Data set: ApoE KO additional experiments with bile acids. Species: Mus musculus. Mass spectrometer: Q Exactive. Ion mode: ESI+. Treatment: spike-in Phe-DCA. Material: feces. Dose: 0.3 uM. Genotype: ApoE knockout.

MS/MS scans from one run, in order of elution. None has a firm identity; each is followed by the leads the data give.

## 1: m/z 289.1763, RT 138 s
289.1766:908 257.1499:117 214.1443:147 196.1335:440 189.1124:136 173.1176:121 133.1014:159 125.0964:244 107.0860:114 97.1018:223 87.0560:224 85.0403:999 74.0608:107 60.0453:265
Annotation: Losses from the precursor: CH4O to 257.1499, C2H5NO2 to 214.1443. Formula candidates: C13H25N2O5+, score 0.62. If right, neutral C13H24N2O5, [M+H]+. If C13H25N2O5+: assigned ions: 257.1499 C12H21N2O4+, 214.1443 C11H20NO3+, 196.1335 C11H18NO2+, 189.1124 C9H17O4+, 173.1176 C9H17O3+, 133.1014 C10H13+, 125.0964 C8H13O+, 107.0860 C8H11+, 97.1018 C7H13+, 87.0560 C3H7N2O+, 85.0403 C3H5N2O+, 74.0608 C3H8NO+, 60.0453 C2H6NO+.

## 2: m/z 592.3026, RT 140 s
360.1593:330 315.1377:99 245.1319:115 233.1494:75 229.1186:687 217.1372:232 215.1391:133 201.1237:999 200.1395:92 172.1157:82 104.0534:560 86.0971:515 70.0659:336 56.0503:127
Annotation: Small ions: 86.0971 C5H12N+, 70.0659 C4H8N+. Commonly read as 86.0971 (leucine or isoleucine immonium), 70.0659 (proline immonium), though other structures fit.

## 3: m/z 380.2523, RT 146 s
380.2526:999[C18H35N3NaO4+ (precursor)] 267.1683:455[C12H24N2NaO3+ loss of C6H11NO] 249.1234:40 233.1492:31[C10H21N2O4+ loss of C8H14NNa] 221.1287:82 187.1445:46[C9H19N2O2+ loss of C9H16NNaO2] 176.1071:92[C11H14NO+] 164.0685:84[C7H11NNaO2+] 154.0841:209[C6H13NNaO2+] 120.0812:157[C8H10N+] 86.0971:186[C5H12N+] 74.0608:35[C3H8NO+] 72.0816:65[C4H10N+] 70.0659:63[C4H8N+]
Annotation: Tentatively Leu-Leu-Ile, CCC(C)C(NC(=O)C(CC(C)C)NC(=O)C(N)CC(C)C)C(=O)O or a related isomer (C18H35N3O4, [M+Na]+). This ion alone may not settle the call.

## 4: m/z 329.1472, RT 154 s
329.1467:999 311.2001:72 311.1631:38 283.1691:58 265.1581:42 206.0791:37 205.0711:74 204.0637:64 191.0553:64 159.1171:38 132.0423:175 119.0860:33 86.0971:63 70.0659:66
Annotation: Small ions: 159.1171 C12H15+, 119.0860 C9H11+, 86.0971 C5H12N+, 70.0659 C4H8N+. Commonly read as 86.0971 (leucine or isoleucine immonium), 70.0659 (proline immonium), though other structures fit.

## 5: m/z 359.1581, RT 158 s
359.1579:999[C17H24N2NaO5+ (precursor)] 341.1475:22[C17H22N2NaO4+ loss of H2O] 327.1317:37[C16H20N2NaO4+ loss of CH4O] 228.1792:31 221.0666:25 206.0426:76[C8H9NNaO4+ loss of C9H15NO] 204.0634:315[C9H11NNaO3+ loss of C8H13NO2] 200.1840:75 199.1809:51 146.0575:28[C7H9NNaO+] 87.1004:55 86.0971:218[C5H12N+] 72.0816:24[C4H10N+] 70.0658:28[C4H8N+]
Annotation: C17H24N2NaO5+; most likely C17H24N2O5 as [M+Na]+. No structure assigned.

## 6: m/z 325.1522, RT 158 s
325.1543:154[C17H22N2NaO3+ (precursor)] 281.1628:43[C16H22N2NaO+ loss of CO2] 202.0841:999[C10H13NNaO2+ loss of C7H9NO] 184.0735:45[C10H11NNaO+ loss of C7H11NO2] 146.0578:197[C7H9NNaO+ loss of C10H13NO2]
Annotation: C17H22N2NaO3+; most likely C17H22N2O3 as [M+Na]+. No structure assigned.

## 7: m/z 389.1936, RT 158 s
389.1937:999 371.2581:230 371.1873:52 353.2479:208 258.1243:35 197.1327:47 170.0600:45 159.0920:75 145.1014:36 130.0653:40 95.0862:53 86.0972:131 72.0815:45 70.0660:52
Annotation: Small ions: 159.0920 C10H11N2+, 145.1014 C11H13+, 130.0653 C9H8N+, 95.0862 C7H11+, 86.0972 C5H12N+, 72.0815 C4H10N+, 70.0660 C4H8N+. Commonly read as 159.0920 (tryptophan immonium), 130.0653 (indole methylene), 86.0972 (leucine or isoleucine immonium), though other structures fit.

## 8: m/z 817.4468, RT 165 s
408.2241:335 390.2143:197 313.1503:191 295.1403:999 278.1135:387[C13H16N3O4+] 277.1288:247[C12H21O7+] 229.1546:518[C11H21N2O3+] 212.1030:696[C9H14N3O3+] 195.0767:348[C9H11N2O3+] 181.0970:187[C9H13N2O2+] 136.0760:282[C8H10NO+] 86.0972:458[C5H12N+] 74.0608:185[C3H8NO+] 70.0659:984[C4H8N+]
Annotation: Tentative composition C39H61N8O11+.

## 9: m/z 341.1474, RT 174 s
341.1476:999[C17H22N2NaO4+ (precursor)] 323.1290:20 313.1526:36[C16H22N2NaO3+ loss of CO] 217.0713:418[C10H12NNaO3+•] 214.1072:29[C10H16NO4+ loss of C7H6NNa] 147.0657:28[C6H11O4+ loss of C11H11N2Na] 145.1014:27[C11H13+ loss of C6H9N2NaO4] 137.0599:25[C8H9O2+] 107.0860:19[C8H11+] 95.0861:24[C7H11+] 93.0707:19[C7H9+] 81.0705:22[C6H9+] 72.0816:365[C4H10N+] 55.0551:22[C4H7+]
Annotation: C17H22N2NaO4+; most likely C17H22N2O4 as [M+Na]+. No structure assigned. This ion alone may not settle the call.

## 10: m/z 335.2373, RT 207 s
335.2389:999[C24H31O+ (precursor)] 317.2172:191 299.2019:125 289.2165:173 271.2056:362[C19H27O+ loss of C5H4] 253.1959:135[C19H25+ loss of C5H6O] 253.1599:114[C18H21O+ loss of C6H10] 227.1432:115[C16H19O+ loss of C8H12] 159.1170:134[C12H15+ loss of C12H16O] 147.1171:115[C11H15+ loss of C13H16O] 133.1013:110[C10H13+] 109.1016:114[C8H13+] 95.0862:154[C7H11+] 81.0706:107[C6H9+]
Annotation: Tentative composition C24H31O+. May be an in-source fragment.

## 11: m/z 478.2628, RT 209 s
478.2610:557[C26H40NO5S+ (precursor)] 460.2906:240 353.2477:316[C24H33O2+ loss of C2H7NO3S] 337.2529:472[C24H33O+ loss of C2H7NO4S] 335.2373:868[C24H31O+ loss of C2H9NO4S] 325.1523:275 319.2419:256[C24H31+ loss of C2H9NO5S] 227.1435:282[C16H19O+] 211.1483:201[C16H19+] 209.1326:293[C16H17+] 208.0641:407[C7H14NO4S+] 202.0841:518 126.0223:999[C2H8NO3S+] 124.0430:677[C3H10NO2S+]
Annotation: [M+H-2H2O]+ of C26H43NO7S; probably CC(CCC(=O)NCCS(=O)(=O)O)C1CCC2C3C(O)CC4CC(=O)CCC4(C)C3CC(O)C12C or a near isomer. Class: Steroids and steroid derivatives.

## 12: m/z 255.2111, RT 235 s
255.2107:999[C19H27+ (precursor)] 199.1483:48[C15H19+ loss of C4H8] 195.1382:313 173.1326:59[C13H17+ loss of C6H10] 161.1326:54[C12H17+ loss of C7H10] 159.1169:168[C12H15+ loss of C7H12] 149.1326:51[C11H17+ loss of C8H10] 147.1169:63[C11H15+ loss of C8H12] 145.1013:57[C11H13+ loss of C8H14] 139.0755:40 109.1016:78[C8H13+ loss of C11H14] 107.0860:48[C8H11+ loss of C11H16] 105.0703:55[C8H9+ loss of C11H18] 95.0861:59[C7H11+ loss of C12H16]
Annotation: Composition C19H27+; not identified further.

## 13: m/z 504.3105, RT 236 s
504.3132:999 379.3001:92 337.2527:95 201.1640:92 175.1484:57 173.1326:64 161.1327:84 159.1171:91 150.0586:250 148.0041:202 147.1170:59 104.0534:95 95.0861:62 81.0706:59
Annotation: Small ions: 173.1326 C13H17+, 161.1327 C12H17+, 159.1171 C12H15+, 147.1170 C11H15+, 95.0861 C7H11+, 81.0706 C6H9+.

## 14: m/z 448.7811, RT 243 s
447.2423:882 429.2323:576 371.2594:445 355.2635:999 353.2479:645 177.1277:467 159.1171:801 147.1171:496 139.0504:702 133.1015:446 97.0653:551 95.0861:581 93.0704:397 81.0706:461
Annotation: Small ions: 159.1171 C12H15+, 147.1171 C11H15+, 139.0504 C6H7N2O2+, 133.1015 C10H13+, 97.0653 C6H9O+, 95.0861 C7H11+, 93.0704 C7H9+, 81.0706 C6H9+.

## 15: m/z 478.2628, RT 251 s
462.2670:792 337.2527:715[C24H33O+ loss of C2H7NO4S] 319.2422:438[C24H31+ loss of C2H9NO5S] 227.1787:136 227.1434:289[C16H19O+] 213.1639:184[C16H21+] 211.1483:109[C16H19+] 209.1327:314[C16H17+] 208.0640:257[C7H14NO4S+] 199.1483:197[C15H19+] 159.1170:167[C12H15+] 145.1013:105[C11H13+] 126.0222:999[C2H8NO3S+] 107.0860:114[C8H11+]
Annotation: Tentatively CC(CCC(=O)NCCS(=O)(=O)O)C1CCC2C3C(O)CC4CC(=O)CCC4(C)C3CC(O)C12C or a related isomer (C26H43NO7S, [M+H-2H2O]+).

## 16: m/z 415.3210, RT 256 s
415.3208:417[C27H43O3+ (precursor)] 397.3104:999[C27H41O2+ loss of H2O] 215.1795:127[C16H23+] 213.1640:133[C16H21+] 161.1325:149[C12H17+] 159.1169:159[C12H15+] 147.1148:161 145.0992:158 135.1149:118 133.0993:118 109.0996:122 107.0840:136 95.0842:166 81.0688:121
Annotation: [M+H-2H2O]+ of C27H46O5; probably trihydroxycholestanoic acid, CC(CCCC(C)C1CCC2C3C(O)CC4CC(O)CCC4(C)C3CC(O)C12C)C(=O)O or a near isomer. Class: Steroids and steroid derivatives.
Ranked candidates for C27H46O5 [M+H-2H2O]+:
  21% trihydroxycholestanoic acid, CC(CCCC(C)C1CCC2C3C(O)CC4CC(O)CCC4(C)C3CC(O)C12C)C(=O)O
  6% CC(CCCC(C)C1CC(O)C2C3C(O)CC4CC(O)CCC4(C)C3CCC12C)C(=O)O
  4% CCC1C(O)C2C(CC(O)C3(C)C(C(C)CC(C)C(=O)O)CCC23)C2(C)CCC(O)CC12
  69% none of these

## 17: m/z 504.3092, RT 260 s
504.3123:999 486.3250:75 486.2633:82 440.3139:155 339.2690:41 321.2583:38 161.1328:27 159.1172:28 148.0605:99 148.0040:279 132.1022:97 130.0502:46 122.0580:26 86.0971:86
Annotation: Small ions: 161.1328 C12H17+, 159.1172 C12H15+, 132.1022 C6H14NO2+, 130.0502 C5H8NO3+, 86.0971 C5H12N+. Commonly read as 86.0971 (leucine or isoleucine immonium), though other structures fit.

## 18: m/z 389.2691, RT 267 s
389.2692:373[C24H37O4+ (precursor)] 371.2583:731[C24H35O3+ loss of H2O] 353.2477:999[C24H33O2+ loss of 2 H2O] 335.2372:461[C24H31O+ loss of 3 H2O] 211.1482:118[C16H19+ loss of C8H18O4] 159.1170:170[C12H15+] 157.1013:150[C12H13+] 147.1169:130[C11H15+] 145.1013:144[C11H13+] 133.1014:119[C10H13+] 109.0652:177[C7H9O+] 107.0859:124[C8H11+] 97.0653:216[C6H9O+] 95.0861:139[C7H11+]
Annotation: [M+H]+ of C24H36O4; probably 7alpha-hydroxy-3-oxochol-4-en-24-oate, CC(CCC(=O)O)C1CCC2C3C(O)CC4=CC(=O)CCC4(C)C3CCC12C or a near isomer. Class: Steroids and steroid derivatives.
Ranked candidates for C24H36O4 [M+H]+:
  43% 7alpha-hydroxy-3-oxochol-4-en-24-oate, CC(CCC(=O)O)C1CCC2C3C(O)CC4=CC(=O)CCC4(C)C3CCC12C
  5% 6beta-Hydroxy-3-oxochol-4-en-24-oic Acid, CC(CCC(=O)O)C1CCC2C3CC(O)C4=CC(=O)CCC4(C)C3CCC12C
  4% CC(CCC(=O)O)C1CCC2C3CCC4=CC(=O)CCC4(C)C3(O)CCC12C
  48% none of these

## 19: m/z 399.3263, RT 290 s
399.3262:999[C27H43O2+ (precursor)] 358.2825:423 340.2721:233 215.1796:276[C16H23+ loss of C11H20O2] 175.1484:223[C13H19+] 161.1326:280[C12H17+] 149.1326:208[C11H17+] 147.1170:248[C11H15+] 135.1170:269[C10H15+] 121.1015:226[C9H13+] 109.1016:244[C8H13+] 107.0860:200[C8H11+] 95.0861:363[C7H11+] 81.0706:276[C6H9+]
Annotation: C27H43O2+; most likely C27H46O4 as [M+H-2H2O]+. No structure assigned. Class: Steroids and steroid derivatives.
Ranked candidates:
  21% 3beta,7beta-Dihydroxy-5beta-cholestan-26-oic acid, CC(CCCC(C)C1CCC2C3C(O)CC4CC(O)CCC4(C)C3CCC12C)C(=O)O as [M+H-2H2O]+
  20% 3-hydroxy-5-cholestenoic acid, CC(CCCC(C)C1CCC2C3CC=C4CC(O)CCC4(C)C3CCC12C)C(=O)O as [M+H-H2O]+
  59% none of these

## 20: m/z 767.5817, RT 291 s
357.2791:999[C24H37O2+] 339.2684:142[C24H35O+] 321.2578:76[C24H33+] 247.1693:57[C16H23O2+] 221.1537:65[C14H21O2+] 215.1795:103[C16H23+] 195.1381:71[C12H19O2+] 175.1483:64[C13H19+] 161.1325:66[C12H17+] 149.1326:67[C11H17+] 147.1169:61[C11H15+] 135.1169:84[C10H15+] 95.0860:58[C7H11+] 81.0705:69[C6H9+]
Annotation: Tentatively CC(CCC(=O)OC1CCC2(C)C(CCC3C2CC(O)C2(C)C(C(C)CCC(=O)O)CCC32)C1)C1CCC2C3CCC4CC(O)CCC4(C)C3CC(O)C12C or a related isomer (C48H78O7, [M+H]+). Class: Steroids and steroid derivatives.

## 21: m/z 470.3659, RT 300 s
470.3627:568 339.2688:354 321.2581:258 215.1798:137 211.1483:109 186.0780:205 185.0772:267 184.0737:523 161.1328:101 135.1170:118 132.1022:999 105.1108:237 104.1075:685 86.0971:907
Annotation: Small ions: 161.1328 C12H17+, 135.1170 C10H15+, 132.1022 C6H14NO2+, 104.1075 C5H14NO+, 86.0971 C5H12N+. Commonly read as 104.1075 (choline), though other structures fit.

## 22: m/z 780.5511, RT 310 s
597.4861:141 575.5034:49 146.9820:999[C2H5NaO4P+] 123.1170:29 109.1017:47[C8H13+] 95.0862:99[C7H11+] 86.0971:446[C5H12N+] 83.0862:33 81.0706:99[C6H9+] 71.0863:45[C5H11+] 71.0738:39 69.0707:33 67.0551:72[C5H7+] 57.0708:60[C4H9+]
Annotation: C42H80NNaO8P+; most likely C42H80NO8P as [M+Na]+. No structure assigned. Class: Glycerophospholipids.

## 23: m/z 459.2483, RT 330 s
459.2489:999[C21H41NaO7P+ (precursor)] 415.2217:30[C19H37NaO6P+ loss of C2H4O] 313.2740:230[C19H37O3+ loss of C2H4NaO4P] 165.0913:120[C10H13O2+] 146.9820:470[C2H5NaO4P+] 123.1172:36[C9H15+] 109.1017:65[C8H13+] 95.0861:87[C7H11+] 85.1019:39[C6H13+] 83.0863:44[C6H11+] 81.0705:82[C6H9+] 71.0863:64[C5H11+] 69.0707:55[C5H9+] 57.0708:81[C4H9+]
Annotation: Tentative composition C21H41NaO7P+. Class: Glycerophospholipids.
Ranked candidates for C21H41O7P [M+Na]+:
  12% CCCCCCCCCCCCCCCC(=O)OCC(O)COP1(=O)OCCO1 (in silico)
  88% none of these

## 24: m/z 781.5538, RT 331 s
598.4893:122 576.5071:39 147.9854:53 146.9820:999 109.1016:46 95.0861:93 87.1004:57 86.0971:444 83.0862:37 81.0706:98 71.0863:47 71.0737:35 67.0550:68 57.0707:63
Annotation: Small ions: 95.0861 C7H11+, 86.0971 C5H12N+, 81.0706 C6H9+, 67.0550 C5H7+.

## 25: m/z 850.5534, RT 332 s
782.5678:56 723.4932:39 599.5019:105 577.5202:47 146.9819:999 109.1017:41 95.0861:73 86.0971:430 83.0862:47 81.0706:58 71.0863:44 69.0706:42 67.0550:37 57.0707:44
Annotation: Small ions: 95.0861 C7H11+, 86.0971 C5H12N+, 81.0706 C6H9+.

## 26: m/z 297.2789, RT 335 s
265.2528:336[C18H33O+ loss of CH4O] 256.2636:999 247.2422:517[C18H31+ loss of CH6O2] 149.1327:295[C11H17+ loss of C8H20O2] 135.1170:412[C10H15+ loss of C9H22O2] 121.1015:331[C9H13+ loss of C10H24O2] 109.1016:226[C8H13+ loss of C11H24O2] 97.1017:386[C7H13+] 95.0861:373[C7H11+] 83.0862:401[C6H11+] 81.0705:334[C6H9+] 71.0863:230[C5H11+] 69.0706:410[C5H9+] 57.0707:286[C4H9+]
Annotation: Composition C19H37O2+; not identified further. Class: Fatty Acyls.

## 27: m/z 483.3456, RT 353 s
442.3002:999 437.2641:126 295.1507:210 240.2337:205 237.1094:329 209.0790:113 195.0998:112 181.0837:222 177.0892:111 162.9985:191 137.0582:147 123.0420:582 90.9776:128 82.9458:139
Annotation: Unknown.

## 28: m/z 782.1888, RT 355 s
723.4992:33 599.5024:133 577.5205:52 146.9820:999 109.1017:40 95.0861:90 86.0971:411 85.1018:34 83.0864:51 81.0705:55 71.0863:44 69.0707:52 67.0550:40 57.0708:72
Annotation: Small ions: 95.0861 C7H11+, 86.0971 C5H12N+, 83.0864 C6H11+, 81.0705 C6H9+, 69.0707 C5H9+. Commonly read as 86.0971 (leucine or isoleucine immonium), though other structures fit.

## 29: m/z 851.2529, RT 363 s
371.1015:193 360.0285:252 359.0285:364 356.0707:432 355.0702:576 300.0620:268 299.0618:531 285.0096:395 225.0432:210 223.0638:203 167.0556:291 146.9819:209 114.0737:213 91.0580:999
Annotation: Likely siloxane background ion.
